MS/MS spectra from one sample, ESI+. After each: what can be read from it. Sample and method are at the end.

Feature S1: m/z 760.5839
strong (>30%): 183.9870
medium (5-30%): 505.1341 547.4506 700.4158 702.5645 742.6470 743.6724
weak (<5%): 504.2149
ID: Best ion formula, uncertain: C42H83NO8P+. Eluted at 80.8 min.

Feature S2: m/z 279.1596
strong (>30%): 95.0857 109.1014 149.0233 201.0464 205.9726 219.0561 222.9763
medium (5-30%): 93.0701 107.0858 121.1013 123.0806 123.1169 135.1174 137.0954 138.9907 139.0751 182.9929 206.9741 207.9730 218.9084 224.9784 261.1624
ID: Ion formula C16H23O4+; adduct and structure open. A better scan would help confirm this. Eluted at 80.8 min.

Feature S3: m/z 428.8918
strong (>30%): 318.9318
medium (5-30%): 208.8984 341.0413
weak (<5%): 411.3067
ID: Ion formula C9H16Cl6O4P+; adduct and structure open. A better scan would help confirm this. Some main peaks are unassigned, so the spectrum may be mixed. Eluted at 80.8 min.

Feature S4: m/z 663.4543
strong (>30%): 495.2654 [C30H40O4P+] 551.3278 [C34H48O4P+]
medium (5-30%): 439.2029 [C26H32O4P+] 607.3902 [C38H56O4P+ (C4H8 lost)]
ID: Likely Tris(2,4-di-tert-butylphenyl)phosphate, CC(C)(C)c1ccc(OP(=O)(Oc2ccc(C(C)(C)C)cc2C(C)(C)C)Oc2ccc(C(C)(C)C)cc2C(C)(C)C)c(C(C)(C)C)c1 (C42H63O4P, [M+H]+). Eluted at 80.9 min.
Possible structures for C42H63O4P [M+H]+ (probability): 0.80 Tris(2,4-di-tert-butylphenyl)phosphate, CC(C)(C)c1ccc(OP(=O)(Oc2ccc(C(C)(C)C)cc2C(C)(C)C)Oc2ccc(C(C)(C)C)cc2C(C)(C)C)c(C(C)(C)C)c1; 0.04 tris(3,5-ditert-butylphenyl) phosphate, CC(C)(C)c1cc(OP(=O)(Oc2cc(C(C)(C)C)cc(C(C)(C)C)c2)Oc2cc(C(C)(C)C)cc(C(C)(C)C)c2)cc(C(C)(C)C)c1; 0.16 not listed

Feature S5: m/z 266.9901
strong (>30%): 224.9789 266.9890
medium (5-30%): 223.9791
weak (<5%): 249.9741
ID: Likely inorganic or metal-containing ion. Eluted at 81.0 min.

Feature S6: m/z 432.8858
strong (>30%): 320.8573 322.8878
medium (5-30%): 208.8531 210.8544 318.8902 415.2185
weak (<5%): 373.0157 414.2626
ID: Likely inorganic or metal-containing ion. Eluted at 81.0 min.

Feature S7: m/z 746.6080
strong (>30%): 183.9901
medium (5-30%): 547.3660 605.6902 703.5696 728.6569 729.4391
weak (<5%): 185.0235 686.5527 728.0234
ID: Best ion formula, uncertain: C42H85NO7P+. A better scan would help confirm this. Some main peaks are unassigned, so the spectrum may be mixed. Eluted at 81.2 min.

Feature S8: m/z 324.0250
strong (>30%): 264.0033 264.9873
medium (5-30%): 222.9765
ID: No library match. Formula candidates: C8H16KNO8P+, score 0.32. Mass differences fit C2H4O2 to 264.0033. Eluted at 81.3 min.

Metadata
Source: Homo sapiens
Mass spectrometer: LTQ Orbitrap Velos
Study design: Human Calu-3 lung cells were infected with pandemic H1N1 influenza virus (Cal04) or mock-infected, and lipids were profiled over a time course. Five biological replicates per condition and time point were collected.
Sample metadata: treatment: mock infection; material: cultured lung cells, lipid extract; strain: Calu-3; extract: MPLEx chloroform/methanol, organic phase (lipids); method: lipidomics LC-MS/MS, positive mode, C18 column, LTQ Orbitrap Velos; time: 12 h
Study: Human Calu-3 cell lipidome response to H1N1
